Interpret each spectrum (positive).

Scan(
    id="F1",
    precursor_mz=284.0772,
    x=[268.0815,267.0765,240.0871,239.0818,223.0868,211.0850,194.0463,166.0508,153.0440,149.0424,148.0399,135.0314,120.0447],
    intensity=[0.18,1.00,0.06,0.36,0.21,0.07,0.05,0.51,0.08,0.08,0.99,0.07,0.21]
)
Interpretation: C12H14NO7+; most likely C12H13NO7 as [M+H]+. No structure assigned. Retention time: 153 s.

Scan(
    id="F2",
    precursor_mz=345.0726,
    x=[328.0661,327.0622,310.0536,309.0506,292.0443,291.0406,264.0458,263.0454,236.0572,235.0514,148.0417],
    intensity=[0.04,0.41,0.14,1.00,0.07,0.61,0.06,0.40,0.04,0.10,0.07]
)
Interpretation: C16H13N2O7+; most likely C16H12N2O7 as [M+H]+. No structure assigned. Retention time: 44 s.

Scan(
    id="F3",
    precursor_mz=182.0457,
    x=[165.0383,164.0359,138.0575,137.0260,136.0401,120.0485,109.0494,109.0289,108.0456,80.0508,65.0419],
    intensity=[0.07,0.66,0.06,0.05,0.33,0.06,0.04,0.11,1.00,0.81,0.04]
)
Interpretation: Mass differences fit H2O to 164.0359, CH2O2 to 136.0401, C2H2O3 to 108.0456. Low-mass fragments fit 109.0289 C6H5O2+, 108.0456 C6H6NO+. Retention time: 68 s.

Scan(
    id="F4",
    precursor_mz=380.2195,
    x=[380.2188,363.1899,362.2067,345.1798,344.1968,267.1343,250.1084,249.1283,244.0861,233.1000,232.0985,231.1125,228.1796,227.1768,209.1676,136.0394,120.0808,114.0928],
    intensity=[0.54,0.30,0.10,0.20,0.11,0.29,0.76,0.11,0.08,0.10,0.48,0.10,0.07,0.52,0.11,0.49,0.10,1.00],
    label=["C19H30N3O5+ precursor","","","","","","C13H16NO4+","C18H17O+","","","C13H14NO3+","","","C12H23N2O2+","","C7H6NO2+","C8H10N+","C6H12NO+"]
)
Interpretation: Tentative composition C19H30N3O5+. Retention time: 167 s.

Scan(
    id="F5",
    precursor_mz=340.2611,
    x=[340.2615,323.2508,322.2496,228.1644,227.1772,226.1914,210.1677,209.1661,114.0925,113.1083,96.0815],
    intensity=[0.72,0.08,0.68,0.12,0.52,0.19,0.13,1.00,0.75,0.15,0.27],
    label=["C18H34N3O3+ precursor","","C18H32N3O2+ (loss of H2O)","","C12H23N2O2+","","","C12H21N2O+","C6H12NO+","C6H13N2+","C6H10N+"]
)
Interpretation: [M+H]+ of C18H33N3O3, probably O=C1CCCCCNC(=O)CCCCCNC(=O)CCCCCN1. Likely class: Lactams. Retention time: 164 s.
Possible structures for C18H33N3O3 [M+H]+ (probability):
- O=C1CCCCCNC(=O)CCCCCNC(=O)CCCCCN1 (0.74)
- something else (0.26)

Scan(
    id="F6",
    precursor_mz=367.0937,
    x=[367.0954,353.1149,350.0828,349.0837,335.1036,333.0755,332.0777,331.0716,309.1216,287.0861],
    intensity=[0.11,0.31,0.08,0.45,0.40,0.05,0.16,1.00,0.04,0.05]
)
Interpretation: C19H15N2O6+; most likely C19H14N2O6 as [M+H]+. No structure assigned. Retention time: 188 s.

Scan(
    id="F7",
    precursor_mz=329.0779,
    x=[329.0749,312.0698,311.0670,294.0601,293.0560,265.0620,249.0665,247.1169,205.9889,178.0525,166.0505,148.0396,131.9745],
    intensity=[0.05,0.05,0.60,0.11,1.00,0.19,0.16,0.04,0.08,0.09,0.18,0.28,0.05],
    label=["C16H13N2O6+ precursor","","C16H11N2O5+ (loss of H2O)","","","C15H9N2O3+ (loss of CH2O2 + H2O)","C15H9N2O2+ (loss of CH4O4)","","","","C8H8NO3+","C8H6NO2+",""]
)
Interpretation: C16H13N2O6+; most likely C16H12N2O6 as [M+H]+. No structure assigned. Retention time: 95 s.
Possible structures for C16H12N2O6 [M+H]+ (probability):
- Actinocin, Cc1c2oc3c(C)ccc(C(=O)O)c3nc-2c(C(=O)O)c(N)c1=O (0.11)
- something else (0.89)

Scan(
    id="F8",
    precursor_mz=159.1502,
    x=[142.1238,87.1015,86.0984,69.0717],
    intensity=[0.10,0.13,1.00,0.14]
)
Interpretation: Tentative composition C8H19N2O+. A better scan would help confirm this. Much of the strong signal is not assigned to this ion. Retention time: 20 s.

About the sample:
Sample origin: Homo sapiens
MS platform: impact
Clinical group: ulcerative colitis
Material: feces
Treatment: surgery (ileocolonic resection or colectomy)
Project: SEED Grants - IBD Fecal
MassIVE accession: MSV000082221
